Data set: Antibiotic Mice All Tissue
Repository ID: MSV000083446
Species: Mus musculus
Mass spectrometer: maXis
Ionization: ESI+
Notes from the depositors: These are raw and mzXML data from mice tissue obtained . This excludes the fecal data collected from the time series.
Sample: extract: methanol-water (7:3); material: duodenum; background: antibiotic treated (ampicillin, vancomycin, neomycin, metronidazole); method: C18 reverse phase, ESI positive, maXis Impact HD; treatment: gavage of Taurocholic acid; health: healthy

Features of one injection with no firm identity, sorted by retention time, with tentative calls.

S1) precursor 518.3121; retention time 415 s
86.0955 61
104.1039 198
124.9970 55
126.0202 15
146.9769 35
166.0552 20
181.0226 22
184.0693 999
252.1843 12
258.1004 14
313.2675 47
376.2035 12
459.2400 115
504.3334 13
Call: Losses from the precursor: C3H9N to 459.2400. By mass alone: 86.0955 C5H12N+.

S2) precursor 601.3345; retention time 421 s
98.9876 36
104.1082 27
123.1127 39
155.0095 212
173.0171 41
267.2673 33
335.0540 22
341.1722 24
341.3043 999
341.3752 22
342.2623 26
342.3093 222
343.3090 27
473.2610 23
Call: Probably LPI 18:0, C27H53O12P, as [M+H]+. Estimated probability 0.76.
Peak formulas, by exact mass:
  155.0095 = C3H8O5P+
  341.3043 = C21H41O3+

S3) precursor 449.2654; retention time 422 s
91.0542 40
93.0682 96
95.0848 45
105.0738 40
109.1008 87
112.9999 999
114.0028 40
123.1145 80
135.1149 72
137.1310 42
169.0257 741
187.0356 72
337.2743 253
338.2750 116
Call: Likely formula C22H41O7P ([M+H]+, ion C22H42O7P+). Likely class: Glycerophospholipids. Estimated probability 0.90.
Peak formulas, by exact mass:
  91.0542 = C7H7+
  95.0848 = C7H11+
  109.1008 = C8H13+
  112.9999 = CH6O4P+
  137.1310 = C10H17+
  169.0257 = C4H10O5P+
  187.0356 = C4H12O6P+
  337.2743 = C21H37O3+ (CH5O4P lost)
Possible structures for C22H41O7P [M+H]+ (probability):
  CCCCCC=CCC=CCCCCCCCC(=O)OCC(O)COP(=O)(O)OC, p=0.48
  CCCCCC=CCC=CCCCCCCCC(=O)OC(CO)COP(=O)(O)OC (in silico), p=0.05
  not listed, p=0.47

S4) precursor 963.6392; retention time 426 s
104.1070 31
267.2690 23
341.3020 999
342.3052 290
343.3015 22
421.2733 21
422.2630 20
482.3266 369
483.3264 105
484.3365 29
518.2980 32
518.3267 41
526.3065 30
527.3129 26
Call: Ion formula probably C46H97N2O14P2+. This scan alone may not settle the call. Estimated probability 0.73.
Peak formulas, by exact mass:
  341.3020 = C21H41O3+

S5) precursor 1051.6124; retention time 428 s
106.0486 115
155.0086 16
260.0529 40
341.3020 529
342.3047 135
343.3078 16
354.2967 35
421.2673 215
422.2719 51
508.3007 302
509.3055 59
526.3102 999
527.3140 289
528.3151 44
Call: Composition C48H97N2O18P2+; not identified further.

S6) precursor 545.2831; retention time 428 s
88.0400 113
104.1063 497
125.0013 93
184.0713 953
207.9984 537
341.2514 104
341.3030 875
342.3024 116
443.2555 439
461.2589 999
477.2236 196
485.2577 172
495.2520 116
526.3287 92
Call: By mass alone: 104.1063 C5H14NO+, 88.0400 C3H6NO2+. Commonly read as 104.1063 (choline), though other structures fit.

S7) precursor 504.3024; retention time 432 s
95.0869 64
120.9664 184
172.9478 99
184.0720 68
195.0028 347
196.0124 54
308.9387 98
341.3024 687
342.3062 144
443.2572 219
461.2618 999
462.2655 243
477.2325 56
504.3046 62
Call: Probably LPE 18:0, C23H48NO7P, as [M+Na]+. Estimated probability 0.90.
Peak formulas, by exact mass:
  195.0028 = C3H9NaO6P+
  341.3024 = C21H41O3+ (C2H7NNaO4P lost)
  461.2618 = C21H43NaO7P+ (C2H5N lost)
  504.3046 = C23H48NNaO7P+ (precursor)

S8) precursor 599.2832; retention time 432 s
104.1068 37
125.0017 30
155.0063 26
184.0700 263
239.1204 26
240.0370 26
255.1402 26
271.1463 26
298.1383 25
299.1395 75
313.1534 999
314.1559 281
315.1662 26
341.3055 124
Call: [M+H]+ of C34H38N4O6; a weak lead is C=CC1=C(C)C(=Cc2[nH]c(Cc3[nH]c(C=C4NC(=O)C(C=C)=C4C)c(C)c3CCC(=O)OC)c(CCC(=O)O)c2C)NC1=O or something close to it. Estimated probability 0.51.
Peak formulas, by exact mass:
  184.0700 = C7H10N3O3+
  299.1395 = C17H19N2O3+
  313.1534 = C18H21N2O3+
Possible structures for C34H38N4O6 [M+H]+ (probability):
  C=CC1=C(C)C(=Cc2[nH]c(Cc3[nH]c(C=C4NC(=O)C(C)=C4C=C)c(C)c3CCC(=O)O)c(CCC(=O)OC)c2C)NC1=O, p=0.21
  C=CC1=C(C)C(=Cc2[nH]c(Cc3[nH]c(C=C4NC(=O)C(C)=C4C=C)c(C)c3CCC(=O)OC)c(CCC(=O)O)c2C)NC1=O, p=0.07
  C=CC1=C(C)C(=O)NC1=Cc1[nH]c(Cc2[nH]c(C=C3NC(=O)C(C)=C3C=C)c(C)c2CCC(=O)OC)c(CCC(=O)O)c1C, p=0.07
  COc1cc(-c2ccc(N(C)CCN(C)c3ccc(-c4cc(OC)c(C(C)=O)c(OC)c4)nc3)cn2)cc(OC)c1C(C)=O, p=0.06
  C=CC1=C(C)C(=Cc2[nH]c(Cc3[nH]c(C=C4NC(=O)C(C=C)=C4C)c(C)c3CCC(=O)OC)c(CCC(=O)O)c2C)NC1=O, p=0.04
  not listed, p=0.55

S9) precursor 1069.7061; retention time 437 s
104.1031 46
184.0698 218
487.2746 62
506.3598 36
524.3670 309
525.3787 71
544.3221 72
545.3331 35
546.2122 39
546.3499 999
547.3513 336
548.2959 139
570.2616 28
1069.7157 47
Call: Composition C52H108N2NaO14P2+; not identified further. Some main peaks are unassigned, so the spectrum may be mixed.

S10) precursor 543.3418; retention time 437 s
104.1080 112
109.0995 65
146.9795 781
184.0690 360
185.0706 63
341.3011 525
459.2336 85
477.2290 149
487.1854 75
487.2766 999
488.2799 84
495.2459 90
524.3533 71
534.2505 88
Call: A weak lead: LPS 18:0, C24H48NO9P, [M+NH4]+. Another ion of the same compound would help confirm this. Estimated probability 0.53.
Peak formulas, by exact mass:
  146.9795 = C3HNO6+•
  487.2766 = C20H44N2O9P+ (C4H8 lost)

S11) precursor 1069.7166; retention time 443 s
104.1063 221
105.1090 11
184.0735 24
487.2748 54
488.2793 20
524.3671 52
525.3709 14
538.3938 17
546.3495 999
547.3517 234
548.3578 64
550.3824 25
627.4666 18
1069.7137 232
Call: Composition C52H108N2NaO14P2+; not identified further. Some main peaks are unassigned, so the spectrum may be mixed.

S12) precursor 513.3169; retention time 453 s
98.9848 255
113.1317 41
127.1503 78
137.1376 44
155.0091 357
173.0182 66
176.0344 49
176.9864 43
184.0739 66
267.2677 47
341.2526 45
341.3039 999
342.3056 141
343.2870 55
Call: Probably LPG 18:0, C24H49O9P, as [M+H]+. Estimated probability 0.74.
Peak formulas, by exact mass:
  98.9848 = H4O4P+
  113.1317 = C8H17+
  155.0091 = C3H8O5P+
  267.2677 = C18H35O+
  341.3039 = C21H41O3+ (C3H9O6P lost)

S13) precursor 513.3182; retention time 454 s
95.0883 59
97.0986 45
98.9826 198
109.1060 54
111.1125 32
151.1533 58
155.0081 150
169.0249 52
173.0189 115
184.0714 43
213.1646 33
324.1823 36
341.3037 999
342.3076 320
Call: Probably LPG 18:0, C24H49O9P, as [M+H]+. This scan alone may not settle the call. Estimated probability 0.71.
Peak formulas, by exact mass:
  169.0249 = C4H10O5P+
  341.3037 = C21H41O3+ (C3H9O6P lost)

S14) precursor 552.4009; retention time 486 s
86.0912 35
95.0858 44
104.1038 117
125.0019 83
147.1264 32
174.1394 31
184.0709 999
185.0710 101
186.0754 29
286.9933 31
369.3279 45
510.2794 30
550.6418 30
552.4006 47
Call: Composition C28H59NO7P+; not identified further. This scan alone may not settle the call.

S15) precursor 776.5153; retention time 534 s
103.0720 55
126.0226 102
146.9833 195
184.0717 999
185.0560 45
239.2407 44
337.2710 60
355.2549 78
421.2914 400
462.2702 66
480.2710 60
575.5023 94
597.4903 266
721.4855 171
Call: A weak lead: PC 36:6;O, C44H76NO9P, [M+H-H2O]+. This scan alone may not settle the call. Estimated probability 0.51.
Peak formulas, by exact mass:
  146.9833 = C4H4O4P+
  184.0717 = C5H15NO4P+
  185.0560 = C5H14O5P+
  337.2710 = C21H37O3+
  421.2914 = C25H41O5+
  480.2710 = C22H43NO8P+
  575.5023 = C37H67O4+

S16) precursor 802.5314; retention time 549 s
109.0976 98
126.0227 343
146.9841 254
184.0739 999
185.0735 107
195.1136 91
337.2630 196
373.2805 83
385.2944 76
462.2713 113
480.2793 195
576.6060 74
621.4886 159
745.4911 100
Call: Ion formula probably C46H77NO8P+. This scan alone may not settle the call. Estimated probability 0.52.
Peak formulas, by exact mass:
  146.9841 = C4H4O4P+
  195.1136 = C8H20O3P+
  385.2944 = C22H41O5+
  480.2793 = C30H41O3P+•

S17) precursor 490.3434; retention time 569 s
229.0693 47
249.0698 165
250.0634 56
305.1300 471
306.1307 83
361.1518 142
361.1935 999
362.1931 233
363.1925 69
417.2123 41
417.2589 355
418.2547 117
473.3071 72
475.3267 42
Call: Ion formula probably C29H49NO3P+. Estimated probability 0.52.
Peak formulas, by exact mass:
  305.1300 = C17H22O3P+ (C12H27N lost)
  361.1935 = C21H30O3P+ (C8H19N lost)
Possible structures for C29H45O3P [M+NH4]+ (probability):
  CC(C)(C)c1ccc(OP(C)(=O)Oc2ccc(C(C)(C)C)cc2C(C)(C)C)c(C(C)(C)C)c1, p=0.24
  bis(2,4-ditert-butylphenyl) methyl phosphite, COP(Oc1ccc(C(C)(C)C)cc1C(C)(C)C)Oc1ccc(C(C)(C)C)cc1C(C)(C)C, p=0.07
  not listed, p=0.69

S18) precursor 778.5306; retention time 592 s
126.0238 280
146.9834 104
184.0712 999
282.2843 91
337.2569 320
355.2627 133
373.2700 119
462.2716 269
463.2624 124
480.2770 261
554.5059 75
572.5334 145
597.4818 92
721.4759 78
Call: Ion formula probably C44H77NO8P+. This scan alone may not settle the call.

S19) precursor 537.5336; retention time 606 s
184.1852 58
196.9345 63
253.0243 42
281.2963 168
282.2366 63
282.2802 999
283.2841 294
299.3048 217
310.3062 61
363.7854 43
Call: [M+H]+ of C34H68N2O2; a weak lead is N-[2-(hexadecanoylamino)ethyl]hexadecanamide, CCCCCCCCCCCCCCCC(=O)NCCNC(=O)CCCCCCCCCCCCCCC or something close to it. Likely class: Fatty Acyls. Estimated probability 0.67.
Peak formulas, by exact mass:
  281.2963 = C18H37N2+
  282.2802 = C18H36NO+
  299.3048 = C18H39N2O+
Possible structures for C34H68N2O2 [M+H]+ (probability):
  N-[2-(hexadecanoylamino)ethyl]hexadecanamide, CCCCCCCCCCCCCCCC(=O)NCCNC(=O)CCCCCCCCCCCCCCC, p=0.67
  not listed, p=0.33

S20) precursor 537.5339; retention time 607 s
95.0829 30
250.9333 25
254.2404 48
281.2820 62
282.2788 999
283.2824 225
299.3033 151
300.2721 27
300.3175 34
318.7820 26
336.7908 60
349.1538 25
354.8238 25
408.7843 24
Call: [M+H]+ of C34H68N2O2; a weak lead is N-[2-(hexadecanoylamino)ethyl]hexadecanamide, CCCCCCCCCCCCCCCC(=O)NCCNC(=O)CCCCCCCCCCCCCCC or something close to it. Likely class: Fatty Acyls. This scan alone may not settle the call. Estimated probability 0.59.
Peak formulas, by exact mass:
  281.2820 = C19H37O+
  282.2788 = C18H36NO+
  299.3033 = C18H39N2O+
Possible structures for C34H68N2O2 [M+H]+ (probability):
  N-[2-(hexadecanoylamino)ethyl]hexadecanamide, CCCCCCCCCCCCCCCC(=O)NCCNC(=O)CCCCCCCCCCCCCCC, p=0.59
  not listed, p=0.41

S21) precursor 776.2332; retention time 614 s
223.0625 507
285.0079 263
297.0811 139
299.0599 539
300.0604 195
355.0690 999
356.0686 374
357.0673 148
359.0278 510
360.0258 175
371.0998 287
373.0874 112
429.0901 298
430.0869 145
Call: Likely siloxane background ion. Estimated probability 0.95.

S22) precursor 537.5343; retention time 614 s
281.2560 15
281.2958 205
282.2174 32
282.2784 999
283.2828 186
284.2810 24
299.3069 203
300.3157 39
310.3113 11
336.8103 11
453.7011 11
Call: [M+H]+ of C34H68N2O2; a weak lead is N-[2-(hexadecanoylamino)ethyl]hexadecanamide, CCCCCCCCCCCCCCCC(=O)NCCNC(=O)CCCCCCCCCCCCCCC or something close to it. Estimated probability 0.68.
Peak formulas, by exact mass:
  281.2958 = C18H37N2+
  282.2784 = C18H36NO+
  299.3069 = C18H39N2O+
Possible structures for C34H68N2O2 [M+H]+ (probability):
  N-[2-(hexadecanoylamino)ethyl]hexadecanamide, CCCCCCCCCCCCCCCC(=O)NCCNC(=O)CCCCCCCCCCCCCCC, p=0.68
  not listed, p=0.32

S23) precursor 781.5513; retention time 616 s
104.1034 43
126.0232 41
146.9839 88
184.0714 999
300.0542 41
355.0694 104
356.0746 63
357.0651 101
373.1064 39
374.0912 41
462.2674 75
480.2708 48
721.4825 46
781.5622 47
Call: Ion formula probably C44H79NO8P+. The selected precursor is its M+1 isotope peak. Estimated probability 0.58.

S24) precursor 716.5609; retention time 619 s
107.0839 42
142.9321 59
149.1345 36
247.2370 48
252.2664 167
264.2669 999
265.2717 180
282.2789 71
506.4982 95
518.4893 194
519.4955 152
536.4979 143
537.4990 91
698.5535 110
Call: A weak lead: HexCer 34:1;O3, C40H77NO9, [M+H]+. Estimated probability 0.70.
Peak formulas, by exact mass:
  252.2664 = C17H34N+
  264.2669 = C18H34N+
  282.2789 = C18H36NO+
  518.4893 = C34H64NO2+ (C6H14O7 lost)
  537.4990 = C38H65O+ (C2H13NO8 lost)
  698.5535 = C40H76NO8+ (H2O lost)

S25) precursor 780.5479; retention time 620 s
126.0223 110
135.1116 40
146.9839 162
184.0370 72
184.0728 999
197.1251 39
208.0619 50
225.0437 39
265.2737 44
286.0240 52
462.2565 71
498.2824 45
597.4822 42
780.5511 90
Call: Likely formula C44H78NO8P ([M+H]+, ion C44H79NO8P+). Likely class: Glycerophospholipids. Estimated probability 0.84.
Peak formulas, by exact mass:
  146.9839 = C4H4O4P+
  184.0370 = C4H11NO5P+
  184.0728 = C5H15NO4P+
  286.0240 = C14H9NO4P+
  780.5511 = C44H79NO8P+ (precursor)

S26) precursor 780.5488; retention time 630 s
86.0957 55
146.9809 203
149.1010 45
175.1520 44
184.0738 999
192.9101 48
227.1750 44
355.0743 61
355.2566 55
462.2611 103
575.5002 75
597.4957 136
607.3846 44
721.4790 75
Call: Likely formula C44H78NO8P ([M+H]+, ion C44H79NO8P+). Likely class: Glycerophospholipids. This scan alone may not settle the call. Estimated probability 0.86.
Peak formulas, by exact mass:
  86.0957 = C5H12N+
  184.0738 = C5H15NO4P+
  462.2611 = C22H41NO7P+
  575.5002 = C37H67O4+
  597.4957 = C36H70O4P+ (C8H9NO4 lost)
  721.4790 = C41H70O8P+ (C3H9N lost)

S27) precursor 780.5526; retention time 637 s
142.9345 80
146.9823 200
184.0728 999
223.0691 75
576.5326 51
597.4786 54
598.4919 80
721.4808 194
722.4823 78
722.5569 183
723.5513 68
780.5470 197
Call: Ion formula probably C42H80NNaO8P+. Estimated probability 0.62.
Peak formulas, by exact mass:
  146.9823 = C2H5NaO4P+
  223.0691 = C6H17NaO5P+
  721.4808 = C39H71NaO8P+ (C3H9N lost)
  780.5470 = C42H80NNaO8P+ (precursor)

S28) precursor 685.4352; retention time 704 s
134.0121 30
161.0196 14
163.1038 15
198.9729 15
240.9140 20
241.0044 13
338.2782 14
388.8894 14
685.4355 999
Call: Ion formula probably C42H63NaO4P+. Another ion of the same compound would help confirm this.

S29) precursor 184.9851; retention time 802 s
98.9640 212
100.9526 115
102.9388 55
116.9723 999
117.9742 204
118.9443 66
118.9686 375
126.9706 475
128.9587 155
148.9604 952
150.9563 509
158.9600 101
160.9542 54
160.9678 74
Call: Likely inorganic or metal-containing ion. Estimated probability 0.80.
